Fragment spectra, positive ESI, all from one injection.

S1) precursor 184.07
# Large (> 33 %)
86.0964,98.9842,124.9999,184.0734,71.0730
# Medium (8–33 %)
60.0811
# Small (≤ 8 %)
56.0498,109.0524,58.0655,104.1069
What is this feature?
Fragments with one fitting formula: 60.0811 C3H10N+, 58.0655 C3H8N+, 56.0498 C3H6N+. Retention time: 1294 s.

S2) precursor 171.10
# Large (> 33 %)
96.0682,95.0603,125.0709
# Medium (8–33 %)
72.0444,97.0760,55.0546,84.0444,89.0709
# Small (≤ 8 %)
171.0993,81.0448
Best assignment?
Fragments with one fitting formula: 125.0709 C6H9N2O+, 97.0760 C5H9N2+, 95.0603 C5H7N2+, 55.0546 C4H7+. Retention time: 1252 s.

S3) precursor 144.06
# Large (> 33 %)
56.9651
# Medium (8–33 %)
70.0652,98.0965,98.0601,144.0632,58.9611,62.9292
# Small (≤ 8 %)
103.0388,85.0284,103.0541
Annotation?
Fragments with one fitting formula: 70.0652 C4H8N+. Retention time: 1225 s.

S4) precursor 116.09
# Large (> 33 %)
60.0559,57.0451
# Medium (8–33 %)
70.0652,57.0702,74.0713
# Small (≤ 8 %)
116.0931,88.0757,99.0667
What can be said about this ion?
Unknown. Retention time: 1251 s.

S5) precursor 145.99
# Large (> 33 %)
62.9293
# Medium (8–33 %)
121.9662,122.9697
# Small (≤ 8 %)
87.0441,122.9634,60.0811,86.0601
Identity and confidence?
Likely inorganic or metal-containing ion. Confidence 0.80. Retention time: 1238 s.

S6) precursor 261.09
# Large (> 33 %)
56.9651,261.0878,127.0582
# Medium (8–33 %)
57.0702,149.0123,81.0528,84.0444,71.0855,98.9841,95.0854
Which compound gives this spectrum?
Fragments with one fitting formula: 95.0854 C7H11+, 84.0444 C4H6NO+, 71.0855 C5H11+, 57.0702 C4H9+. Retention time: 1294 s.

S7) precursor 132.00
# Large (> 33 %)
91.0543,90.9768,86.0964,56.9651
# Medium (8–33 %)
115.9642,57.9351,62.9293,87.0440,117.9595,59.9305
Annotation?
Unknown. Retention time: 1201 s.

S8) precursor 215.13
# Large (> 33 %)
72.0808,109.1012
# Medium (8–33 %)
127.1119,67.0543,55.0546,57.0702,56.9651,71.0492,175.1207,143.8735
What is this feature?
Fragments with one fitting formula: 109.1012 C8H13+, 72.0808 C4H10N+, 67.0543 C5H7+, 57.0702 C4H9+, 55.0546 C4H7+. Retention time: 1279 s.

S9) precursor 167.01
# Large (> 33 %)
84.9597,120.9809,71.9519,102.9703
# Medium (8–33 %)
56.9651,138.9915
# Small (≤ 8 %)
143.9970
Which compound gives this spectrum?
Likely inorganic or metal-containing ion. Confidence 0.80. Retention time: 1282 s.

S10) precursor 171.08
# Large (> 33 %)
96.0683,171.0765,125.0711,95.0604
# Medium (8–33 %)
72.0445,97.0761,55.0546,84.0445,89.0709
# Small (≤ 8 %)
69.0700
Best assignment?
Fragments with one fitting formula: 69.0700 C5H9+, 55.0546 C4H7+. Retention time: 1237 s.

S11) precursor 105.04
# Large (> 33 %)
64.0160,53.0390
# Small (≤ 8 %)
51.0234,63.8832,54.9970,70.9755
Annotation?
No confident match or formula. Retention time: 1277 s.

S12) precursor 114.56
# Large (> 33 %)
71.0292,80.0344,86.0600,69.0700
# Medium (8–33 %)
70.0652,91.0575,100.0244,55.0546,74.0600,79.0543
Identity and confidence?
Unassigned. Retention time: 1291 s.

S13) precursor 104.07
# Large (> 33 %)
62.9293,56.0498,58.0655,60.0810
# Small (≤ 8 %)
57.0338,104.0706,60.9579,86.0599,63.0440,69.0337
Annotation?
Fragments with one fitting formula: 60.0810 C3H10N+, 58.0655 C3H8N+, 57.0338 C3H5O+, 56.0498 C3H6N+. Retention time: 1226 s.

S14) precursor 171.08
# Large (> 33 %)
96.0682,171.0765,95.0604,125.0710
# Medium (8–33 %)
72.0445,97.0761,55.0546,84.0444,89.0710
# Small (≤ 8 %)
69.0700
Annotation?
Fragments with one fitting formula: 69.0700 C5H9+, 55.0546 C4H7+. Retention time: 1283 s.

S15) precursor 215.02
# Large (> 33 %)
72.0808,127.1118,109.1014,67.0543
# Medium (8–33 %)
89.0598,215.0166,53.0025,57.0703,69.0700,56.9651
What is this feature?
Fragments with one fitting formula: 67.0543 C5H7+. Retention time: 1279 s.

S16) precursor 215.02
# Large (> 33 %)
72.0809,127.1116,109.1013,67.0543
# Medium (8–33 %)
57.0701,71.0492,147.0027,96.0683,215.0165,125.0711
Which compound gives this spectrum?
Fragments with one fitting formula: 71.0492 C4H7O+, 67.0543 C5H7+. Retention time: 1244 s.

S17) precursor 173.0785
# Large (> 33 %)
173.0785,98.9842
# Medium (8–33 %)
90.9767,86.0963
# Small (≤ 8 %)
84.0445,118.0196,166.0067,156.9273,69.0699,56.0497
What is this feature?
No annotation. Retention time: 1241 s.

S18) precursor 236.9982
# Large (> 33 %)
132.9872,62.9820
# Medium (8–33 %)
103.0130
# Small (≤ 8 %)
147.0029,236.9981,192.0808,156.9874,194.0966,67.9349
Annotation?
Likely inorganic or metal-containing ion. Confidence 0.80. Retention time: 1236 s.

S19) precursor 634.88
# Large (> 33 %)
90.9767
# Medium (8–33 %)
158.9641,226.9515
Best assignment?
Likely inorganic or metal-containing ion. Confidence 0.80. Retention time: 1214 s.

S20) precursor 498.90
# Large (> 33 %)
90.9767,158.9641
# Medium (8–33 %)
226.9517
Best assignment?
Likely salt cluster ion: C7H3O10F6Na6+. Confidence 0.96. Retention time: 1218 s.

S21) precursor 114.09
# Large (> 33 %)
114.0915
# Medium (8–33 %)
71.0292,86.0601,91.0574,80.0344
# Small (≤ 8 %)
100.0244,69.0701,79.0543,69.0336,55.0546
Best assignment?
Fragments with one fitting formula: 86.0601 C4H8NO+, 69.0701 C5H9+, 69.0336 C4H5O+, 55.0546 C4H7+. Retention time: 1266 s.

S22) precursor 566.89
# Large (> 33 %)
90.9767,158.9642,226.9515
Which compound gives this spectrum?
Likely inorganic or metal-containing ion. Confidence 0.80. Retention time: 1208 s.

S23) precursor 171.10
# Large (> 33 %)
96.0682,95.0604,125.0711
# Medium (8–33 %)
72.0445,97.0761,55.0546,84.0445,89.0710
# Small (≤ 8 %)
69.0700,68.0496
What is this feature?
Fragments with one fitting formula: 125.0711 C6H9N2O+, 97.0761 C5H9N2+, 95.0604 C5H7N2+, 69.0700 C5H9+, 55.0546 C4H7+. Retention time: 1275 s.

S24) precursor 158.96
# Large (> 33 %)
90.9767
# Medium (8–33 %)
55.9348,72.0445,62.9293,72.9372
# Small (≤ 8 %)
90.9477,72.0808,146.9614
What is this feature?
Likely inorganic or metal-containing ion. Confidence 0.80. Retention time: 1254 s.

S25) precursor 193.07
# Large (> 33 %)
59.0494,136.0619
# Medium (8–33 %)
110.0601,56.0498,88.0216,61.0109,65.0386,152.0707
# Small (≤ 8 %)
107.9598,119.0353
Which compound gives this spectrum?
Fragments with one fitting formula: 136.0619 C5H6N5+, 65.0386 C5H5+, 59.0494 C3H7O+, 56.0498 C3H6N+. Retention time: 1225 s.

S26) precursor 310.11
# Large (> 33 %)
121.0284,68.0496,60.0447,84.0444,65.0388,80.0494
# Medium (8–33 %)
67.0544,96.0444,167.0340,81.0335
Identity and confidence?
Fragments with one fitting formula: 96.0444 C5H6NO+, 84.0444 C4H6NO+, 81.0335 C5H5O+, 80.0494 C5H6N+, 68.0496 C4H6N+, 67.0544 C5H7+, 65.0388 C5H5+, 60.0447 C2H6NO+. Retention time: 1247 s.

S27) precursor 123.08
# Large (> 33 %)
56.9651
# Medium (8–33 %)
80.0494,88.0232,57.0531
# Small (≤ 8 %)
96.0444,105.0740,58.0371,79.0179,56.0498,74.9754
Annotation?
Fragments with one fitting formula: 80.0494 C5H6N+, 79.0179 C5H3O+. Retention time: 1226 s.

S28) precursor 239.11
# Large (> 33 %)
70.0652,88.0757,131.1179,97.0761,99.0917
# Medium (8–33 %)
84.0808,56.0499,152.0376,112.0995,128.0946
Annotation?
Fragments with one fitting formula: 131.1179 C6H15N2O+, 99.0917 C5H11N2+, 97.0761 C5H9N2+, 88.0757 C4H10NO+, 84.0808 C5H10N+, 70.0652 C4H8N+, 56.0499 C3H6N+. Retention time: 1287 s.

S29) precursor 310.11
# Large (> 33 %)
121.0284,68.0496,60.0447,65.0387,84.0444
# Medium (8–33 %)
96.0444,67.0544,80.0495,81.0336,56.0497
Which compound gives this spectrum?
Fragments with one fitting formula: 96.0444 C5H6NO+, 84.0444 C4H6NO+, 81.0336 C5H5O+, 80.0495 C5H6N+, 68.0496 C4H6N+, 67.0544 C5H7+, 65.0387 C5H5+, 60.0447 C2H6NO+, 56.0497 C3H6N+. Retention time: 1269 s.

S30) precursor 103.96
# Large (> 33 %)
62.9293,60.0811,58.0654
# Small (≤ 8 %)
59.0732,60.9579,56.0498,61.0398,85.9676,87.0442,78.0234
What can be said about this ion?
Unassigned. Retention time: 1217 s.

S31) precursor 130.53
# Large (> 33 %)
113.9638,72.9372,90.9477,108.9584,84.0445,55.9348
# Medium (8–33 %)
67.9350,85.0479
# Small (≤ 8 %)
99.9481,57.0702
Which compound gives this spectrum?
Likely inorganic or metal-containing ion. Confidence 0.80. Retention time: 1231 s.

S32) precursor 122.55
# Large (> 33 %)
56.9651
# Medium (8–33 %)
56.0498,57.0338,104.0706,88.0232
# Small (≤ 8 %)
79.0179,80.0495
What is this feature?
No annotation. Retention time: 1222 s.

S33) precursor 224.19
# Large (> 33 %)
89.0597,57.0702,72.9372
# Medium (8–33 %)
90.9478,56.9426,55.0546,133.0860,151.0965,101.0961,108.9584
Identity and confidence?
Unassigned. Retention time: 1277 s.

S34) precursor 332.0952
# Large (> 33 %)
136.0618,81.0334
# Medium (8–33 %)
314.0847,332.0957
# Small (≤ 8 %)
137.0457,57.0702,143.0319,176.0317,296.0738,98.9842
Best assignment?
Fragments with one fitting formula: 137.0457 C5H5N4O+, 136.0618 C5H6N5+, 81.0334 C5H5O+, 57.0702 C4H9+. Retention time: 1239 s.

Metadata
Acquired on: Q Exactive
Material: metabolite standard mixture 2 (amino acids, organic acids, sugars, lactones, carnitine, choline)
Run type: standard
Method: MS/MS fragmentation, positive mode
Title: Glasgow Polyomics Metabolite Standards (mainly amino acid, sugar, nucleotide, and TCA cycle metabolism) measured with pHILIC and HILIC gradients
